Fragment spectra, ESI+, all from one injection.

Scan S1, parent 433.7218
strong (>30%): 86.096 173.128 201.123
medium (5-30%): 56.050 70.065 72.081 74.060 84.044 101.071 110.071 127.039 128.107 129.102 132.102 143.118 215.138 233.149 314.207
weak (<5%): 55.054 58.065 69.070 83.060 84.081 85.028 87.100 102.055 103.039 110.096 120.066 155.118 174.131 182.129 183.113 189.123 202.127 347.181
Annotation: Fragments with one fitting formula: 173.128 C8H17N2O2+, 143.118 C7H15N2O+, 132.102 C6H14NO2+, 129.102 C6H13N2O+, 128.107 C7H14NO+, 127.039 C6H7O3+, 110.071 C5H8N3+, 101.071 C4H9N2O+, 86.096 C5H12N+, 84.044 C4H6NO+, 74.060 C3H8NO+, 72.081 C4H10N+, 70.065 C4H8N+, 56.050 C3H6N+. Possible markers: 110.071 (histidine immonium), 86.096 (leucine or isoleucine immonium), 70.065 (proline immonium). Formula: undetermined. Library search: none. Eluted at 207 s.

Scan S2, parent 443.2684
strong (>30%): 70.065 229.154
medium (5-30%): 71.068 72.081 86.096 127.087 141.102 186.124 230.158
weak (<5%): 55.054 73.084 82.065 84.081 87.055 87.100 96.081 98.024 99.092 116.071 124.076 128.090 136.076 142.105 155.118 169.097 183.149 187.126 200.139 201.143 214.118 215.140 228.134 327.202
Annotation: Likely formula C20H35N5O6 ([M+H]+, ion C20H36N5O6+). What was isolated is the M+1 isotope of that ion. (p = 0.87). Eluted at 234 s.

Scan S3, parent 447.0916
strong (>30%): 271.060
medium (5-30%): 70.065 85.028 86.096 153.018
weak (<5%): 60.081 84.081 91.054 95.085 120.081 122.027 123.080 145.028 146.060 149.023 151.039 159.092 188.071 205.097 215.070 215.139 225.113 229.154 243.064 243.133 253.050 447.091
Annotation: Neutral losses: C6H8O6 to 271.060. Fragments with one fitting formula: 86.096 C5H12N+, 85.028 C4H5O2+, 70.065 C4H8N+. Formula: undetermined. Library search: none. Eluted at 253 s.

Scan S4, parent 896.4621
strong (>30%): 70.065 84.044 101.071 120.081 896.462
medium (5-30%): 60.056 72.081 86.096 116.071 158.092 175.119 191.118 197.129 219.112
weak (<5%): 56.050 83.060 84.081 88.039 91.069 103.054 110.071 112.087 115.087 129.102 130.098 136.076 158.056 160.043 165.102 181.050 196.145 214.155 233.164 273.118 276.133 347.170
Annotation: Fragments with one fitting formula: 158.092 C6H12N3O2+, 120.081 C8H10N+, 116.071 C5H10NO2+, 101.071 C4H9N2O+, 86.096 C5H12N+, 84.044 C4H6NO+, 72.081 C4H10N+, 70.065 C4H8N+. Possible markers: 120.081 (phenylalanine immonium), 86.096 (leucine or isoleucine immonium), 84.044 (glutamate or glutamine fragment). Formula: undetermined. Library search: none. Eluted at 254 s.

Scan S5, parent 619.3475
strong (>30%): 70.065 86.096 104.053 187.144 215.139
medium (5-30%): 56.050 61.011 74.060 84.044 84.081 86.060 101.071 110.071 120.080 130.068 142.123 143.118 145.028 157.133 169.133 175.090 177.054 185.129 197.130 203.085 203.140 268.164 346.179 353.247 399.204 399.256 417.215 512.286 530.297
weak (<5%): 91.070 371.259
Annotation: Fragments with one fitting formula: 157.133 C8H17N2O+, 143.118 C7H15N2O+, 142.123 C8H16NO+, 120.080 C8H10N+, 110.071 C5H8N3+, 101.071 C4H9N2O+, 86.096 C5H12N+, 86.060 C4H8NO+, 84.081 C5H10N+, 84.044 C4H6NO+, 74.060 C3H8NO+, 70.065 C4H8N+, 56.050 C3H6N+. Possible markers: 120.080 (phenylalanine immonium), 86.096 (leucine or isoleucine immonium), 70.065 (proline immonium). Ranked ion formulas (unconfirmed): C27H51N6O8S+, score 0.30. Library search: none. Eluted at 275 s.

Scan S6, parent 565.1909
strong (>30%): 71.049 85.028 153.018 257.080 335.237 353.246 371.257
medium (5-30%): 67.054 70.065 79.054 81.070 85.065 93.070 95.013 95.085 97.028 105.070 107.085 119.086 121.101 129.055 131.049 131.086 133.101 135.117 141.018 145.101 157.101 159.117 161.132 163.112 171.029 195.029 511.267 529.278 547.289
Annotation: Fragments with one fitting formula: 171.029 C7H7O5+, 163.112 C11H15O+, 161.132 C12H17+, 159.117 C12H15+, 157.101 C12H13+, 145.101 C11H13+, 135.117 C10H15+, 133.101 C10H13+, 131.086 C10H11+, 129.055 C6H9O3+, 121.101 C9H13+, 119.086 C9H11+, 107.085 C8H11+, 105.070 C8H9+, 97.028 C5H5O2+, 95.085 C7H11+, 95.013 C5H3O2+, 93.070 C7H9+, 85.065 C5H9O+, 85.028 C4H5O2+, 81.070 C6H9+, 79.054 C6H7+, 71.049 C4H7O+, 70.065 C4H8N+, 67.054 C5H7+. Formula: undetermined. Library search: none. Eluted at 294 s.

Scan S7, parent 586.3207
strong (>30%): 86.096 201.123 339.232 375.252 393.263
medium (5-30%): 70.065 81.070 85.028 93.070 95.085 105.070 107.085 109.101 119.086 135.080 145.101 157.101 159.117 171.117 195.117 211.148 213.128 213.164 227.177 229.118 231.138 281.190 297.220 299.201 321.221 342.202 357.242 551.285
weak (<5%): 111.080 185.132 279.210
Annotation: Ion formula probably C29H48NO11+. (p = 0.69). Eluted at 303 s.
Peaks:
551.285 C29H43O10+ loss of H2O + NH3
393.263 C23H37O5+
375.252 C23H35O4+
357.242 C23H33O3+
342.202 C18H30O6+•
321.221 C23H29O+
299.201 C20H27O2+
297.220 C21H29O+
281.190 C20H25O+
279.210 C21H27+
231.138 C15H19O2+
213.164 C16H21+
213.128 C15H17O+
211.148 C16H19+
195.117 C15H15+
185.132 C14H17+
171.117 C13H15+
159.117 C12H15+
157.101 C12H13+
145.101 C11H13+
135.080 C9H11O+
119.086 C9H11+
111.080 C7H11O+
109.101 C8H13+
107.085 C8H11+
105.070 C8H9+
95.085 C7H11+
93.070 C7H9+
85.028 C4H5O2+
81.070 C6H9+

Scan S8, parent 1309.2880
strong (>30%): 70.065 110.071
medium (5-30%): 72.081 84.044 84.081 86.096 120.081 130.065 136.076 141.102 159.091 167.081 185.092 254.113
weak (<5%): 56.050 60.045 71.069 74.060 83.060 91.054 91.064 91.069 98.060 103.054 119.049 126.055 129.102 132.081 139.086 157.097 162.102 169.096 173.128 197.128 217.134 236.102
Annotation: Fragments with one fitting formula: 167.081 C8H11N2O2+, 159.091 C10H11N2+, 141.102 C7H13N2O+, 136.076 C8H10NO+, 130.065 C9H8N+, 120.081 C8H10N+, 110.071 C5H8N3+, 86.096 C5H12N+, 84.081 C5H10N+, 84.044 C4H6NO+, 72.081 C4H10N+, 70.065 C4H8N+. Possible markers: 120.081 (phenylalanine immonium), 110.071 (histidine immonium), 86.096 (leucine or isoleucine immonium). Formula: undetermined. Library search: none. Eluted at 310 s.

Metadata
Organism or sample type: Mus musculus
MS platform: Q Exactive
Preparation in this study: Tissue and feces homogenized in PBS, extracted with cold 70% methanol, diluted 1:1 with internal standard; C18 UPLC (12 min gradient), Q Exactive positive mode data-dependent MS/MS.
Extract: 70% methanol
Material: cecum
Dataset: BAAT knockout mouse metabolome
